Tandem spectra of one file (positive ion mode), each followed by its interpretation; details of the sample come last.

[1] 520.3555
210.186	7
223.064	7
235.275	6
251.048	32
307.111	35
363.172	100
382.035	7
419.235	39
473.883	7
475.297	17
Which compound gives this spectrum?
Tentatively bis(2,4-ditert-butylphenyl) ethyl phosphate, CCOP(=O)(Oc1ccc(C(C)(C)C)cc1C(C)(C)C)Oc1ccc(C(C)(C)C)cc1C(C)(C)C (C30H47O4P, [M+NH4]+). Retention time: 366 s.
Assigned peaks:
- 475.297 C28H44O4P+
- 419.235 C24H36O4P+
- 363.172 C20H28O4P+
- 307.111 C16H20O4P+
- 251.048 C12H12O4P+
- 210.186 C13H24NO+
Candidates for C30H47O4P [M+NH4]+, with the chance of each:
- bis(2,4-ditert-butylphenyl) ethyl phosphate, CCOP(=O)(Oc1ccc(C(C)(C)C)cc1C(C)(C)C)Oc1ccc(C(C)(C)C)cc1C(C)(C)C 0.62
- other 0.38

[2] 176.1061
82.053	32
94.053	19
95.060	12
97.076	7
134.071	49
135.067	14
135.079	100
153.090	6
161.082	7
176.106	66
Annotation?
Fragments with one fitting formula: 134.071 C7H8N3+. Retention time: 369 s.

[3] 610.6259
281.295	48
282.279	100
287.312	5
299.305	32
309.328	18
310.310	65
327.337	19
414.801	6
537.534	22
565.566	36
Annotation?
Losses from the precursor: C2H7N to 565.566. Candidate ion formulas, none certain: C38H80N3O2+ (score 0.82, explains 78%). Top candidate: [M+H]+ of C38H79N3O2. Assuming C38H80N3O2+: fragments: 565.566 C36H73N2O2+, 537.534 C34H69N2O2+, 327.337 C20H43N2O+, 310.310 C20H40NO+, 309.328 C20H41N2+, 299.305 C18H39N2O+, 282.279 C18H36NO+, 281.295 C18H37N2+. Retention time: 369 s.

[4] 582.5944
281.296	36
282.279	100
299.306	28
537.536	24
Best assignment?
Tentatively N-[2-(hexadecanoylamino)ethyl]octadecanamide, CCCCCCCCCCCCCCCCCC(=O)NCCNC(=O)CCCCCCCCCCCCCCC or a related isomer (C36H72N2O2, [M+NH4]+). Retention time: 372 s.
Assigned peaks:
- 537.536 C34H69N2O2+
- 299.306 C18H39N2O+
- 282.279 C18H36NO+
- 281.296 C18H37N2+
Candidates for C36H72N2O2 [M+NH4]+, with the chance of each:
- N-[2-(hexadecanoylamino)ethyl]octadecanamide, CCCCCCCCCCCCCCCCCC(=O)NCCNC(=O)CCCCCCCCCCCCCCC 0.65
- other 0.35

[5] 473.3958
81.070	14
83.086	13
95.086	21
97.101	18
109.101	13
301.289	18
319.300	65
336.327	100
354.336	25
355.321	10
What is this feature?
Fragments with one fitting formula: 109.101 C8H13+, 97.101 C7H13+, 95.086 C7H11+, 83.086 C6H11+, 81.070 C6H9+. Candidate ion formulas, none certain: C26H53N2O5+ (score 0.14, explains 84%). Retention time: 373 s.

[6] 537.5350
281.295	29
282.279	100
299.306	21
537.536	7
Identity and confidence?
[M+H]+ of C34H68N2O2; probably N-[2-(hexadecanoylamino)ethyl]hexadecanamide, CCCCCCCCCCCCCCCC(=O)NCCNC(=O)CCCCCCCCCCCCCCC or a near isomer. Class: Fatty Acyls. Retention time: 374 s.
Assigned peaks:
- 537.536 C34H69N2O2+ precursor
- 299.306 C18H39N2O+
- 282.279 C18H36NO+
- 281.295 C18H37N2+
Candidates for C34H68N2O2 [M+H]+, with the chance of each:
- N-[2-(hexadecanoylamino)ethyl]hexadecanamide, CCCCCCCCCCCCCCCC(=O)NCCNC(=O)CCCCCCCCCCCCCCC 0.73
- 2-hexyl-N-[2-(2-hexyldecanoylamino)ethyl]decanamide, CCCCCCCCC(CCCCCC)C(=O)NCCNC(=O)C(CCCCCC)CCCCCCCC 0.04
- other 0.23

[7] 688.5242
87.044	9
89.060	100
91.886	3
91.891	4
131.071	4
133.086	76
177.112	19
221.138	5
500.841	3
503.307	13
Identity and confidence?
Ion C34H74NO12+, likely [M+NH4]+ of C34H70O12; structure open. Class: Organooxygen compounds. Retention time: 374 s.
Assigned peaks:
- 503.307 C22H47O12+
- 221.138 C10H21O5+
- 177.112 C8H17O4+
- 133.086 C6H13O3+
- 89.060 C4H9O2+
- 87.044 C4H7O2+
Candidates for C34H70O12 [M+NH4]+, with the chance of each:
- CCCCCCCCCCCCOCCOCCOCCOCCOCCOCCOCCOCCOCCOCCOCCO 0.36
- CCCCCCCCCCC(C)OCCOCCOCCOCCOCCOCCOCCOCCOCCOCCOCCO (in silico) 0.04
- other 0.60

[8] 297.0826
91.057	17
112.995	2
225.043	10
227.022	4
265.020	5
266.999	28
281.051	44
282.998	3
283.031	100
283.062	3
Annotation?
Likely iron adduct ion: FeC10H25O4S+. Retention time: 374 s.

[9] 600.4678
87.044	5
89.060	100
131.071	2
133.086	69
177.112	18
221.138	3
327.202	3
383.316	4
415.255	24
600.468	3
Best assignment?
[M+NH4]+ of C30H62O10; probably Polidocanol, CCCCCCCCCCCCOCCOCCOCCOCCOCCOCCOCCOCCOCCO or a near isomer. Class: Organooxygen compounds. Retention time: 376 s.
Assigned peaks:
- 600.468 C30H66NO10+ precursor
- 415.255 C18H39O10+
- 177.112 C8H17O4+
- 133.086 C6H13O3+
- 89.060 C4H9O2+
- 87.044 C4H7O2+
Candidates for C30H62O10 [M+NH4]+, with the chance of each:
- Polidocanol, CCCCCCCCCCCCOCCOCCOCCOCCOCCOCCOCCOCCOCCO 0.86
- other 0.14

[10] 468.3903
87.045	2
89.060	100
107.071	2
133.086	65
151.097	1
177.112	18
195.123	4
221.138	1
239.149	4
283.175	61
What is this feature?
Ion C24H54NO7+, likely [M+NH4]+ of C24H50O7; structure open. Class: Organooxygen compounds. Retention time: 376 s.
Assigned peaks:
- 283.175 C12H27O7+
- 195.123 C8H19O5+
Candidates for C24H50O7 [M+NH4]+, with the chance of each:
- Hexaethylene glycol monododecyl ether, CCCCCCCCCCCCOCCOCCOCCOCCOCCOCCO 0.38
- CCCCCCCCCCC(C)OCCOCCOCCOCCOCCOCCO (in silico) 0.05
- other 0.57

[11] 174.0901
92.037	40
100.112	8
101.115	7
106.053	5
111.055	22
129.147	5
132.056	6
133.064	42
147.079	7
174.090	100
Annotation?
Losses from the precursor: HCN to 147.079. Fragments with one fitting formula: 100.112 C6H14N+. Retention time: 377 s.

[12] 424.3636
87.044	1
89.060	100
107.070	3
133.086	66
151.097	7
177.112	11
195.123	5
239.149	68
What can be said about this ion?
[M+NH4]+ of C22H46O6; probably Laureth-5, CCCCCCCCCCCCOCCOCCOCCOCCOCCO or a near isomer. Class: Organooxygen compounds. Retention time: 377 s.
Assigned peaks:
- 239.149 C10H23O6+
- 195.123 C8H19O5+
- 151.097 C6H15O4+
Candidates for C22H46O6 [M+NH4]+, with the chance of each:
- Laureth-5, CCCCCCCCCCCCOCCOCCOCCOCCOCCO 0.49
- CCCCCCCCCCC(C)OCCOCCOCCOCCOCCO 0.17
- CCCCCCCCCC(CC)OCCOCCOCCOCCOCCO 0.09
- CCCCCCCC(CCCC)OCCOCCOCCOCCOCCO 0.04
- other 0.21

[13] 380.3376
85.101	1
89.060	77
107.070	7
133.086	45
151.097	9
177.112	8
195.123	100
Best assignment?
Tentatively 3,6,9,12-Tetraoxatetracosan-1-ol, CCCCCCCCCCCCOCCOCCOCCOCCO or a related isomer (C20H42O5, [M+NH4]+). Class: Organooxygen compounds. Retention time: 377 s.
Assigned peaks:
- 195.123 C8H19O5+
- 151.097 C6H15O4+
- 107.070 C4H11O3+
Candidates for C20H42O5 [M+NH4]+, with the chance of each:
- 3,6,9,12-Tetraoxatetracosan-1-ol, CCCCCCCCCCCCOCCOCCOCCOCCO 0.69
- 2-[2-[2-(2-dodecan-2-yloxyethoxy)ethoxy]ethoxy]ethanol, CCCCCCCCCCC(C)OCCOCCOCCOCCO 0.09
- 2-[2-[2-(2-dodecan-3-yloxyethoxy)ethoxy]ethoxy]ethanol, CCCCCCCCCC(CC)OCCOCCOCCOCCO 0.06
- other 0.16

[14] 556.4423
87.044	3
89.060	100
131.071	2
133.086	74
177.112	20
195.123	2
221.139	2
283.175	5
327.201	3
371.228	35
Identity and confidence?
[M+NH4]+ of C28H58O9; probably Octaethylene glycol monododecyl ether, CCCCCCCCCCCCOCCOCCOCCOCCOCCOCCOCCOCCO or a near isomer. Class: Organooxygen compounds. Retention time: 377 s.
Assigned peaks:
- 371.228 C16H35O9+
- 283.175 C12H27O7+
- 177.112 C8H17O4+
- 133.086 C6H13O3+
- 89.060 C4H9O2+
Candidates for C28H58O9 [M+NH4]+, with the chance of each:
- Octaethylene glycol monododecyl ether, CCCCCCCCCCCCOCCOCCOCCOCCOCCOCCOCCOCCO 0.75
- other 0.25

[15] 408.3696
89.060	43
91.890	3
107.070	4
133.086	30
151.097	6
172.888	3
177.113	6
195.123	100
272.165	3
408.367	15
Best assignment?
Ion C22H50NO5+, likely [M+NH4]+ of C22H46O5; structure open. Class: Organooxygen compounds. Retention time: 378 s.
Assigned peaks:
- 408.367 C22H50NO5+ precursor
- 195.123 C8H19O5+
- 151.097 C6H15O4+
Candidates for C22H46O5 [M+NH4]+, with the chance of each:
- 2-[2-[2-(2-tetradecoxyethoxy)ethoxy]ethoxy]ethanol, CCCCCCCCCCCCCCOCCOCCOCCOCCO 0.30
- CCCCCCCCCCCCC(C)OCCOCCOCCOCCO (in silico) 0.03
- other 0.67

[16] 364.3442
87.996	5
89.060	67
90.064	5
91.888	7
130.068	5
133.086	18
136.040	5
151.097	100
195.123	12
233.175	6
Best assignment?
Ion C20H46NO4+, likely [M+NH4]+ of C20H42O4; structure open. Class: Organooxygen compounds. Retention time: 378 s.
Assigned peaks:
- 151.097 C6H15O4+
Candidates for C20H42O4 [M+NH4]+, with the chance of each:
- 2-[2-(2-tetradecoxyethoxy)ethoxy]ethanol, CCCCCCCCCCCCCCOCCOCCOCCO 0.51
- 2-[2-(2-tetradecan-2-yloxyethoxy)ethoxy]ethanol, CCCCCCCCCCCCC(C)OCCOCCOCCO 0.05
- other 0.44

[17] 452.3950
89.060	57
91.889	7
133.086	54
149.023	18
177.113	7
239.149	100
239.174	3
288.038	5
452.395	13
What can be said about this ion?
[M+NH4]+ of C24H50O6; probably CCCCCCCCCCCCCCOCCOCCOCCOCCOCCO or a near isomer. Class: Organooxygen compounds. Retention time: 378 s.
Assigned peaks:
- 452.395 C24H54NO6+ precursor
- 239.149 C10H23O6+
Candidates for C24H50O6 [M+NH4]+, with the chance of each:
- CCCCCCCCCCCCCCOCCOCCOCCOCCOCCO 0.73
- other 0.27

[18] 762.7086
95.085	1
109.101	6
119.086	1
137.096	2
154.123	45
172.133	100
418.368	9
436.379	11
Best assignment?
Fragments with one fitting formula: 154.123 C9H16NO+, 109.101 C8H13+. Retention time: 379 s.

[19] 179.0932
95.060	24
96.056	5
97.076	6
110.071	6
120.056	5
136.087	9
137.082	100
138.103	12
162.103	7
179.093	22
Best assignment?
Ion C8H11N4O+, likely [M+H]+ of C8H10N4O; structure open. Retention time: 380 s.
Assigned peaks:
- 179.093 C8H11N4O+ precursor
- 137.082 C6H9N4+
- 136.087 C7H10N3+
- 120.056 C6H6N3+
- 110.071 C5H8N3+
- 97.076 C5H9N2+
- 96.056 C4H6N3+
- 95.060 C5H7N2+

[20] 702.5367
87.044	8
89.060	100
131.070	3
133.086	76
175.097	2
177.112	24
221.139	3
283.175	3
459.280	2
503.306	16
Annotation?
Tentative composition C35H76NO12+. Retention time: 384 s.
Assigned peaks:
- 503.306 C22H47O12+
- 177.112 C8H17O4+
- 133.086 C6H13O3+
- 89.060 C4H9O2+
- 87.044 C4H7O2+
Candidates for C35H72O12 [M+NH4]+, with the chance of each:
- CCCCCCCCCCCCCOCCOCCOCCOCCOCCOCCOCCOCCOCCOCCOCCO 0.41
- other 0.59

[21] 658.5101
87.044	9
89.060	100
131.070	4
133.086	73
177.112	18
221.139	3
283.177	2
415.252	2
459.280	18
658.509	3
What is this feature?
Ion C33H72NO11+, likely [M+NH4]+ of C33H68O11; structure open. Class: Organooxygen compounds. Retention time: 384 s.
Assigned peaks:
- 658.509 C33H72NO11+ precursor
- 459.280 C20H43O11+
- 177.112 C8H17O4+
- 133.086 C6H13O3+
- 131.070 C6H11O3+
- 89.060 C4H9O2+
- 87.044 C4H7O2+
Candidates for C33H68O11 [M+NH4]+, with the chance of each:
- C13-Alcohol-10-ethoxylate, CCCCCCCCCCCCCOCCOCCOCCOCCOCCOCCOCCOCCOCCOCCO 0.23
- CCCCCCCCCCCC(C)OCCOCCOCCOCCOCCOCCOCCOCCOCCOCCO 0.20
- CC(C)CCCCCCCCCCOCCOCCOCCOCCOCCOCCOCCOCCOCCOCCO 0.05
- other 0.52

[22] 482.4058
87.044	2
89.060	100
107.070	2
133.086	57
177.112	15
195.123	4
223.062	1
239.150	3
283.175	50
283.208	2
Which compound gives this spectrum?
Ion C25H56NO7+, likely [M+NH4]+ of C25H52O7; structure open. Class: Organooxygen compounds. Retention time: 386 s.
Assigned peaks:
- 283.175 C12H27O7+
Candidates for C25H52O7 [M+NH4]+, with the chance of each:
- CCCCCCCCCCCCCOCCOCCOCCOCCOCCOCCO 0.27
- CCCCCCCCCCCC(C)OCCOCCOCCOCCOCCOCCO (in silico) 0.08
- other 0.65

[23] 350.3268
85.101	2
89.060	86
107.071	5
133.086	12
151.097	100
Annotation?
Tentatively 2-[2-(2-tridecoxyethoxy)ethoxy]ethanol, CCCCCCCCCCCCCOCCOCCOCCO or a related isomer (C19H40O4, [M+NH4]+). Class: Organooxygen compounds. Retention time: 387 s.
Assigned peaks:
- 151.097 C6H15O4+
- 107.071 C4H11O3+
Candidates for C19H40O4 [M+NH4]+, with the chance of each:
- 2-[2-(2-tridecoxyethoxy)ethoxy]ethanol, CCCCCCCCCCCCCOCCOCCOCCO 0.50
- 2-[2-(2-tridecan-2-yloxyethoxy)ethoxy]ethanol, CCCCCCCCCCCC(C)OCCOCCOCCO 0.09
- other 0.41

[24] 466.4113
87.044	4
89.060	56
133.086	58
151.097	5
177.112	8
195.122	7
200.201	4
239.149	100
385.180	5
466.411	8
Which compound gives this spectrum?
Ion C25H56NO6+, likely [M+NH4]+ of C25H52O6; structure open. Retention time: 388 s.
Assigned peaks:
- 466.411 C25H56NO6+ precursor
- 239.149 C10H23O6+
- 200.201 C12H26NO+
- 151.097 C6H15O4+
- 87.044 C4H7O2+
Candidates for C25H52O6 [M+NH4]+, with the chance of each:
- CCCCCCCCCCCCCCCOCCOCCOCCOCCOCCO 0.29
- CCCCCCCCCCCCCC(C)OCCOCCOCCOCCOCCO (in silico) 0.06
- other 0.65

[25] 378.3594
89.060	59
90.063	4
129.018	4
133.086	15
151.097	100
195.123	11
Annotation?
Tentative composition C21H48NO4+. Retention time: 388 s.
Assigned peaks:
- 151.097 C6H15O4+
Candidates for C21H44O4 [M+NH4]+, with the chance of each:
- 2-[2-(2-pentadecoxyethoxy)ethoxy]ethanol, CCCCCCCCCCCCCCCOCCOCCOCCO 0.47
- other 0.53

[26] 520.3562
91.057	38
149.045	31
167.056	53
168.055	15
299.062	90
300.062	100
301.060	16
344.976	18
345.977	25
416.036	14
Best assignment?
Tentative composition C30H51NO4P+. This scan alone may not settle the call. Some main peaks are unassigned, so the spectrum may be mixed. Retention time: 388 s.

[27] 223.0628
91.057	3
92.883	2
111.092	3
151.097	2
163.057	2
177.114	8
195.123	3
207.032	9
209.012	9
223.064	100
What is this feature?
Fragments with one fitting formula: 111.092 C6H11N2+. Retention time: 388 s.

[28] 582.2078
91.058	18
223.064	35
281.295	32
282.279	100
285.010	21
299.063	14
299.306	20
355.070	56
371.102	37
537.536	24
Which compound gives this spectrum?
Likely siloxane background ion. Retention time: 390 s.

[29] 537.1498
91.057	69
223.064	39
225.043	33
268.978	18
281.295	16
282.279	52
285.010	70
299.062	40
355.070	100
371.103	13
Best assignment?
Likely siloxane background ion. Retention time: 390 s.

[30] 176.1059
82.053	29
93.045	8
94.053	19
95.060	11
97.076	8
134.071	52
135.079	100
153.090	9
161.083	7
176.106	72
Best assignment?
Fragments with one fitting formula: 134.071 C7H8N3+. Retention time: 390 s.

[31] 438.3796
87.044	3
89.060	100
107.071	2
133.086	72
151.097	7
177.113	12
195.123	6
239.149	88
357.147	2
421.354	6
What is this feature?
Ion C23H52NO6+, likely [M+NH4]+ of C23H48O6; structure open. Class: Organooxygen compounds. Retention time: 392 s.
Assigned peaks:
- 421.354 C23H49O6+
- 239.149 C10H23O6+
- 195.123 C8H19O5+
- 151.097 C6H15O4+
Candidates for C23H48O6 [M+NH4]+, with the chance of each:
- 2-[2-[2-[2-(2-tridecoxyethoxy)ethoxy]ethoxy]ethoxy]ethanol, CCCCCCCCCCCCCOCCOCCOCCOCCOCCO 0.20
- CCCCCCCCCCCC(C)OCCOCCOCCOCCOCCO (in silico) 0.11
- other 0.69

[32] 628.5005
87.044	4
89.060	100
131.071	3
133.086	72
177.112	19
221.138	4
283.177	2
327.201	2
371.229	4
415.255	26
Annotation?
Tentatively CCCCCCCCCCCCCCOCCOCCOCCOCCOCCOCCOCCOCCOCCO or a related isomer (C32H66O10, [M+NH4]+). Class: Organooxygen compounds. Retention time: 397 s.
Assigned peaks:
- 415.255 C18H39O10+
- 371.229 C16H35O9+
- 221.138 C10H21O5+
- 177.112 C8H17O4+
- 133.086 C6H13O3+
- 89.060 C4H9O2+
- 87.044 C4H7O2+
Candidates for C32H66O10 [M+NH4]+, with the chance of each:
- CCCCCCCCCCCCCCOCCOCCOCCOCCOCCOCCOCCOCCOCCO 0.66
- other 0.34

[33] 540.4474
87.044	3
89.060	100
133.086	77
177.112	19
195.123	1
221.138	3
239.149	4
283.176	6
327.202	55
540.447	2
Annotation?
Tentatively CCCCCCCCCCCCCCOCCOCCOCCOCCOCCOCCOCCO or a related isomer (C28H58O8, [M+NH4]+). Class: Organooxygen compounds. Retention time: 398 s.
Assigned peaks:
- 540.447 C28H62NO8+ precursor
- 327.202 C14H31O8+
- 283.176 C12H27O7+
- 239.149 C10H23O6+
Candidates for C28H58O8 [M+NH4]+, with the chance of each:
- CCCCCCCCCCCCCCOCCOCCOCCOCCOCCOCCOCCO 0.61
- other 0.39

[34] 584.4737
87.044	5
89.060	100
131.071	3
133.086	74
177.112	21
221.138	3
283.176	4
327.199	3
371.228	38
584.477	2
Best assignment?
Tentatively CCCCCCCCCCCCCCOCCOCCOCCOCCOCCOCCOCCOCCO or a related isomer (C30H62O9, [M+NH4]+). Class: Organooxygen compounds. Retention time: 398 s.
Assigned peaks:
- 584.477 C30H66NO9+ precursor
- 371.228 C16H35O9+
- 177.112 C8H17O4+
- 133.086 C6H13O3+
- 89.060 C4H9O2+
- 87.044 C4H7O2+
Candidates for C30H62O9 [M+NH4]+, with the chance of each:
- CCCCCCCCCCCCCCOCCOCCOCCOCCOCCOCCOCCOCCO 0.60
- other 0.40

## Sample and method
Mass spectrometer: Q Exactive
Study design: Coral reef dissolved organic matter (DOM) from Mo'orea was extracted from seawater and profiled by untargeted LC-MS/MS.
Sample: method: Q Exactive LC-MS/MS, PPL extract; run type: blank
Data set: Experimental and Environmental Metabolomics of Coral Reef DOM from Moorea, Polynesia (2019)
